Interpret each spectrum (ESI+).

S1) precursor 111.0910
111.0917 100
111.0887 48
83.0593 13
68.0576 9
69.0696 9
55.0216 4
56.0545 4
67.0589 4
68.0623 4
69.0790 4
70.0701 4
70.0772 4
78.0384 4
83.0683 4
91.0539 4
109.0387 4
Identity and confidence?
Tentative composition C6H11N2+. A better scan would help confirm this. Eluted at 1057 s.

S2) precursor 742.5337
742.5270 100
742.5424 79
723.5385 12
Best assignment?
Tentative composition C41H77NO8P+. A better scan would help confirm this. Eluted at 456 s.

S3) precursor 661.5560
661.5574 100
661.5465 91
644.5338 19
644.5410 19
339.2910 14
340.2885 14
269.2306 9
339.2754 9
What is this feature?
The ion is C41H74NO5+. What was isolated is the M+1 isotope of that ion. Eluted at 732 s.

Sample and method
Preparation in this study: Plasma lipid extraction; UPLC (ACQUITY H-Class) coupled to TripleTOF 5600 mass spectrometer.
Run type: pooled QC
Data set: Comparable plasma lipid changes in patients with high-grade cervical intraepithelial neoplasia and patients with cervical cancer
Tags: Cervical cancer, Lipid metabolism
MassIVE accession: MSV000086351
